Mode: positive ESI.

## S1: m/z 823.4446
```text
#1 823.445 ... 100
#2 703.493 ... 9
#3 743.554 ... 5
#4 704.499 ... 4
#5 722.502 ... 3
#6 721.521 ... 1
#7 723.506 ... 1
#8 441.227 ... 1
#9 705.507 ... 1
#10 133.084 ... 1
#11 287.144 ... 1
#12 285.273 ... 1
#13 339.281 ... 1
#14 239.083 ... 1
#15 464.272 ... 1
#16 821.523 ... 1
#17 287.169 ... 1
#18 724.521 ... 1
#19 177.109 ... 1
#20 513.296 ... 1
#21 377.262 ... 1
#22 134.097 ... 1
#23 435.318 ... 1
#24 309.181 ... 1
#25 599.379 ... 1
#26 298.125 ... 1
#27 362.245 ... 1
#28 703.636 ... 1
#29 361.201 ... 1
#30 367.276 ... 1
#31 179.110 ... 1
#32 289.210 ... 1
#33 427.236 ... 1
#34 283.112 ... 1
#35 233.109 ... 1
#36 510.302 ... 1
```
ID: Small ions: 134.097 C9H12N+. Elutes at 7.1 min.

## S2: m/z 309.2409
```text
#1 277.216 ... 100 "C18H29O2+ (CH4O lost)"
#2 309.243 ... 35 "C19H33O3+ (precursor)"
#3 278.219 ... 22
#4 179.142 ... 12 "C12H19O+"
#5 203.128 ... 11
#6 259.201 ... 10
#7 135.116 ... 6 "C10H15+"
#8 175.114 ... 5
#9 93.070 ... 5 "C7H9+"
#10 275.268 ... 4
```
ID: C19H33O3+; most likely C19H32O3 as [M+H]+. No structure assigned. A better scan would help confirm this. Estimated probability 0.74. Elutes at 7.0 min.

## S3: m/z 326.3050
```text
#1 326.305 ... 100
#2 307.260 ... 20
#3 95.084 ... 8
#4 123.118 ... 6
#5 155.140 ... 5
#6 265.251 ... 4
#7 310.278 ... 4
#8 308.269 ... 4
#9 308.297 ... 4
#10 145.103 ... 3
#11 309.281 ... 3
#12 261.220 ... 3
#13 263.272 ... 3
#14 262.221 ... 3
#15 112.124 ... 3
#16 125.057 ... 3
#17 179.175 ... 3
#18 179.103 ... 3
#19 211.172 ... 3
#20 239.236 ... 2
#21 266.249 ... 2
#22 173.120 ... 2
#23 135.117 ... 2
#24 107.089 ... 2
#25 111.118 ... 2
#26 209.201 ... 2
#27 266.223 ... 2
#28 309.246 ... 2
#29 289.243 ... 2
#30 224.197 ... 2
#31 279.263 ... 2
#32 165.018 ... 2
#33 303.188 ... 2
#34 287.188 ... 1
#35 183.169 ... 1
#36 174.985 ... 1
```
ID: C20H40NO2+; most likely C20H39NO2 as [M+H]+. No structure assigned. Elutes at 7.0 min.

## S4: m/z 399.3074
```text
#1 399.308 ... 100 "C21H44NaO5+ (precursor)"
#2 107.070 ... 24 "C4H11O3+"
#3 187.025 ... 5
#4 296.294 ... 2
#5 317.305 ... 2 "C19H41O3+ (C2H3NaO2 lost)"
#6 188.036 ... 1
#7 108.073 ... 1
```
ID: C21H44NaO5+; most likely C21H44O5 as [M+Na]+. No structure assigned. This ion alone may not settle the call. Estimated probability 0.90. Elutes at 7.1 min.

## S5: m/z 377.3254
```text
#1 377.324 ... 100 "C21H45O5+ (precursor)"
#2 195.124 ... 35 "C8H19O5+"
#3 177.113 ... 16
#4 89.059 ... 16
#5 133.084 ... 7
#6 83.081 ... 7
#7 135.084 ... 7
#8 194.109 ... 6
#9 93.057 ... 6
#10 151.092 ... 6
#11 271.260 ... 5
#12 99.117 ... 5 "C7H15+"
#13 199.142 ... 5
#14 330.247 ... 5
#15 335.152 ... 4
#16 337.271 ... 4
#17 197.124 ... 4
#18 196.127 ... 3
#19 107.071 ... 3 "C4H11O3+"
#20 121.954 ... 2
```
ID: C21H45O5+; most likely C21H44O5 as [M+H]+. No structure assigned. A better scan would help confirm this. Estimated probability 0.90. Elutes at 7.1 min.
Possible structures for C21H44O5 [M+H]+ (probability): 2-[2-[2-(2-tridecoxyethoxy)ethoxy]ethoxy]ethanol, CCCCCCCCCCCCCOCCOCCOCCOCCO, p=0.30; 1-[2-[2-[2-(2-pentoxyethoxy)ethoxy]ethoxy]ethoxy]octane, CCCCCCCCOCCOCCOCCOCCOCCCCC, p=0.04; 1-[2-[2-[2-(2-hexoxyethoxy)ethoxy]ethoxy]ethoxy]heptane, CCCCCCCOCCOCCOCCOCCOCCCCCC, p=0.04; 2-[2-[2-(2-tridecan-6-yloxyethoxy)ethoxy]ethoxy]ethanol, CCCCCCCC(CCCCC)OCCOCCOCCOCCO, p=0.03; none of these, p=0.59

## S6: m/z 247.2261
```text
#1 229.215 ... 100 "C14H29O2+ (H2O lost)"
#2 124.085 ... 48
#3 247.230 ... 34
#4 108.064 ... 10
#5 115.071 ... 9
#6 125.078 ... 9
#7 189.113 ... 8
#8 211.204 ... 8 "C14H27O+ (2 H2O lost)"
```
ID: Ion formula probably C14H31O3+. A better scan would help confirm this. Estimated probability 0.87. Elutes at 7.0 min.

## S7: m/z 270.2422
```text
#1 229.215 ... 100 "C14H29O2+ (C2H3N lost)"
#2 211.204 ... 45 "C14H27O+ (C2H5NO lost)"
#3 247.226 ... 24
#4 230.218 ... 12
#5 212.206 ... 6
#6 109.100 ... 5 "C8H13+"
#7 103.075 ... 5 "C5H11O2+"
```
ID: Ion formula probably C16H32NO2+. Estimated probability 0.84. Elutes at 7.0 min.

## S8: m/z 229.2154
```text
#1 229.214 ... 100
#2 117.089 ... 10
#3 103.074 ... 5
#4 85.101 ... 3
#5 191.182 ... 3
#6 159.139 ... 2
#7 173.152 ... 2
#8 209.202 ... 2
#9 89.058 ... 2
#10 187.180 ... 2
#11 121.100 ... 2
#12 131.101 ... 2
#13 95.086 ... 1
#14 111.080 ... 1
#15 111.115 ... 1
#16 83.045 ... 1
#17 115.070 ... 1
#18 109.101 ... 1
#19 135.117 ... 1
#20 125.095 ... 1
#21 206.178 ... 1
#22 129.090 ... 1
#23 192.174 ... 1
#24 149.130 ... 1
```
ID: C14H29O2+; most likely C14H28O2 as [M+H]+. No structure assigned. Elutes at 7.0 min.

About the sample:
Source: Homo sapiens
Acquired on: maXis
Preparation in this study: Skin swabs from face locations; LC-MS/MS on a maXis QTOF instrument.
Sample metadata: time: day 1, 0 hours after first use; material: facial skin swab; treatment: Colgate facial cleanser
Study: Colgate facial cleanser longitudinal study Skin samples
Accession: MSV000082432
